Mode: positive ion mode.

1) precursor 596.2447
strong (>30%): 163.0749 [C10H11O2+] 149.0582 [C9H9O2+] 341.1004 [C19H17O6+] 105.0321 [C7H5O+] 193.0851 [C11H13O3+]
medium (5-30%): 369.1325 [C21H21O6+] 399.1444 221.1155 [C13H17O3+] 194.0911 342.1071 251.1240 [C14H19O4+] 164.0759 133.0882 150.0650 347.1696 [C16H27O8+] 594.3475 400.1414 [C21H22NO7+] 581.4216 238.1331 319.2207 219.1193 [C10H19O5+] 254.1369 [C13H20NO4+]
Ion formula probably C32H38NO10+. Confidence 0.74. Eluted at 385 s.

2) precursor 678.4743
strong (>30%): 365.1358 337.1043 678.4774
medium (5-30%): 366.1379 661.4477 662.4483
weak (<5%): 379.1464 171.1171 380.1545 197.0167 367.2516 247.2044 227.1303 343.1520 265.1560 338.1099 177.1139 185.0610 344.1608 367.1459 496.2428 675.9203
Ion formula probably C35H68NO11+. A better scan would help confirm this. Eluted at 386 s.

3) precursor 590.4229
strong (>30%): 590.4254 [C31H60NO9+ precursor] 573.4001 [C31H57O9+ (loss of NH3)]
medium (5-30%): 574.3994 447.2606 [C22H39O9+] 291.2319 [C19H31O2+] 177.1110 221.1388 279.1563 [C16H23O4+] 335.2568 247.2022 [C17H27O+] 588.3882 293.2122 191.1030 319.2189 575.4085 365.3112 379.1501 377.1126 105.0727 366.1439
weak (<5%): 372.3059 [C21H42NO4+] 215.1218
C31H60NO9+; most likely C31H56O9 as [M+NH4]+. No structure assigned. A better scan would help confirm this. Confidence 0.90. Eluted at 386 s.
Structure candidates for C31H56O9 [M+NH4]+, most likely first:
CCCCCCCCCc1ccc(OCCOCCOCCOCCOCCOCCOCCOCCO)cc1: 42%
CCCCCCC(C)(C)c1ccc(OCCOCCOCCOCCOCCOCCOCCOCCO)cc1: 3%
something else: 55%

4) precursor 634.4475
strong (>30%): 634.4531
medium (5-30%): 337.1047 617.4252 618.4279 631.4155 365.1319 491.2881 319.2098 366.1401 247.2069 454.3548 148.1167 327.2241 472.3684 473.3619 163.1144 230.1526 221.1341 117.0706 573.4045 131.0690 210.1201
Ion formula probably C33H64NO10+. A better scan would help confirm this. Eluted at 386 s.

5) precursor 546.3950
strong (>30%): 529.3721 [C29H53O8+ (loss of NH3)] 546.3987 [C29H56NO8+ precursor] 530.3760 403.2308 [C20H35O8+]
medium (5-30%): 291.2312 [C19H31O2+] 337.1008 133.0865 335.2565 468.3164 221.1333 [C17H17+] 404.2340 513.4072 131.0814 271.1534 [C14H23O5+] 194.1225 509.3474 338.1040 531.3782 177.1086 229.1448 233.0906 245.1384 [C12H21O5+]
C29H56NO8+; most likely C29H52O8 as [M+NH4]+. No structure assigned. A better scan would help confirm this. Confidence 0.79. Eluted at 386 s.
Structure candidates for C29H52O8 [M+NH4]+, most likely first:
CCCCCCC(C)(C)c1ccc(OCCOCCOCCOCCOCCOCCOCCO)cc1: 6%
CCCCCCCCCc1ccc(OCCOCCOCCOCCOCCOCCOCCO)cc1: 4%
something else: 90%

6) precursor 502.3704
strong (>30%): 485.3477 [C27H49O7+ (loss of NH3)] 502.3727 359.2052 [C18H31O7+]
medium (5-30%): 133.0862 291.2326 407.3323 [C22H47O6+ (loss of C5H5NO)] 486.3489 425.2975 165.0902 [C10H13O2+] 95.0856 [C7H11+] 121.0627 [C8H9O+] 177.1104 408.3388 335.2506 426.3006 342.2965 [C20H40NO3+] 337.2691 [C21H37O3+] 265.1612 [C12H25O6+] 360.2041 441.3114 487.3481 444.2894 [C23H42NO7+ (loss of C4H10)]
C27H52NO7+; most likely C27H48O7 as [M+NH4]+. No structure assigned. A better scan would help confirm this. Confidence 0.85. Eluted at 387 s.
Structure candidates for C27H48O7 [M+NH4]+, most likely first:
CCCCCCC(C)(C)c1ccc(OCCOCCOCCOCCOCCOCCO)cc1: 13%
CCCCCCCCCc1ccc(OCCOCCOCCOCCOCCOCCO)cc1: 3%
something else: 84%

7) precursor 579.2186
strong (>30%): 163.0744 [C10H11O2+] 149.0592 [C9H9O2+] 105.0332 [C7H5O+] 193.0865 [C11H13O3+]
medium (5-30%): 164.0770 341.1014 [C19H17O6+] 399.1429 [C22H23O7+] 133.0874 571.8988 577.3325 150.0612 472.2826 194.0892 221.1160 [C13H17O3+] 572.4015
weak (<5%): 219.1223 [C10H19O5+] 177.1152 400.1532 337.1088 577.4258 576.4053 343.1031
C32H35O10+; most likely C32H34O10 as [M+H]+. No structure assigned. Likely class: Benzene and substituted derivatives. Confidence 0.73. Eluted at 389 s.

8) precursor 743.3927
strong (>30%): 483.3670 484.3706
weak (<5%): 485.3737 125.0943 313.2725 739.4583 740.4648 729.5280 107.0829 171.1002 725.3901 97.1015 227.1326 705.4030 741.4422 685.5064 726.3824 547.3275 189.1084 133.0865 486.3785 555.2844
Tentatively the lipid PI 25:1;O2 (C34H63O15P, [M+H]+). A better scan would help confirm this. Confidence 0.58. Eluted at 390 s.

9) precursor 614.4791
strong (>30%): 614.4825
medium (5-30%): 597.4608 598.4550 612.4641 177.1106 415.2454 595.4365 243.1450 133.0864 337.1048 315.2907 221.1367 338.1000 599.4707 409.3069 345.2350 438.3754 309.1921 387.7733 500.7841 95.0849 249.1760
Ion formula C31H68NO10+; adduct and structure open. A better scan would help confirm this. Eluted at 390 s.

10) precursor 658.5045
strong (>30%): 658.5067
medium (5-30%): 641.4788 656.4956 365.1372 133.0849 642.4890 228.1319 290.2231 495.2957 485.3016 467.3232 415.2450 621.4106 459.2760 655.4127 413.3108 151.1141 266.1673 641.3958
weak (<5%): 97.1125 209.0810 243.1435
Ion formula probably C33H72NO11+. A better scan would help confirm this. Eluted at 390 s.

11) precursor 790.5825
strong (>30%): 790.5879 [C39H84NO14+ precursor]
medium (5-30%): 773.5609 [C39H81O14+ (loss of NH3)]
weak (<5%): 788.5680 774.5621 265.1713 191.0819 317.0865 [C13H17O9+] 185.1053 584.2430 245.0724 271.2647 [C17H35O2+] 177.1114 [C8H17O4+] 197.1464 259.2141 401.3298 590.5441 [C38H72NO3+] 174.1026 179.0879 196.1052 207.1336 247.0527 373.3116 [C25H41O2+]
Ion formula probably C39H84NO14+. A better scan would help confirm this. Confidence 0.69. Eluted at 391 s.

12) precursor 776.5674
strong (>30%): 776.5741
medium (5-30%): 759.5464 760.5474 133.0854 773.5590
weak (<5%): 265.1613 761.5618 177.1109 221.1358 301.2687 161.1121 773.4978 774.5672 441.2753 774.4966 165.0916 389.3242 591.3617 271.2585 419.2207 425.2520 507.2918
Ion formula probably C38H82NO14+. This ion alone may not settle the call. Eluted at 393 s.

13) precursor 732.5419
strong (>30%): 732.5479 [C36H78NO13+ precursor]
medium (5-30%): 715.5154 [C36H75O13+ (loss of NH3)] 133.0859 [C6H13O3+] 729.5358 716.5217
weak (<5%): 265.1649 [C12H25O6+] 221.1363 [C10H21O5+] 730.5398 177.1087 127.1452 315.2837 365.1428 [C15H25O10+] 111.1161 [C8H15+] 193.1238 309.1911 [C14H29O7+] 271.2650 717.5178 730.4495 485.2906 223.1550 548.3346 257.2459 [C16H33O2+]
Likely CCCCCCCCCCCCOCCOCCOCCOCCOCCOCCOCCOCCOCCOCCOCCOCCO or a close isomer (C36H74O13, [M+NH4]+). Confidence 0.71. Eluted at 394 s.
Structure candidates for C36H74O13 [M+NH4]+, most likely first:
CCCCCCCCCCCCOCCOCCOCCOCCOCCOCCOCCOCCOCCOCCOCCOCCO: 71%
something else: 29%

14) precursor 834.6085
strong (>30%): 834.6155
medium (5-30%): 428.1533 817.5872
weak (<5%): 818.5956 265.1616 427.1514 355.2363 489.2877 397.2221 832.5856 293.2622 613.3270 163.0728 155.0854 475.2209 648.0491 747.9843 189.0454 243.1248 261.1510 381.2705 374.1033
Ion formula probably C41H88NO15+. A better scan would help confirm this. Eluted at 394 s.

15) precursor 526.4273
strong (>30%): 509.4045 [C27H57O8+ (loss of NH3)] 526.4309 [C27H60NO8+ precursor] 327.2008 [C14H31O8+] 510.4070
medium (5-30%): 221.1383 133.0856 265.1624 [C12H25O6+] 177.1116 315.2881 507.3672 328.2073 283.1757 [C12H27O7+] 178.1152 271.2597 [C17H35O2+] 465.3799 [C25H53O7+ (loss of C2H7NO)] 227.1279 [C12H19O4+] 245.1342 [C12H21O5+] 309.1919 243.1514 511.4085
weak (<5%): 524.4177 494.3118
C27H60NO8+; most likely C27H56O8 as [M+NH4]+. No structure assigned. A better scan would help confirm this. Confidence 0.80. Eluted at 395 s.
Structure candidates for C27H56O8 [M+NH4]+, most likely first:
CCCCCCCCCCCCCOCCOCCOCCOCCOCCOCCOCCO: 16%
CC(C)CCCCCCCCCCOCCOCCOCCOCCOCCOCCOCCO: 12%
something else: 72%

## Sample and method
Source: Homo sapiens
Mass spectrometer: maXis
Preparation in this study: Skin swab extracts analysed by LC-MS/MS on a Bruker maXis qTOF; reference samples (standards, microbial cultures) run in the same way.
Sample metadata: material: skin swab
Data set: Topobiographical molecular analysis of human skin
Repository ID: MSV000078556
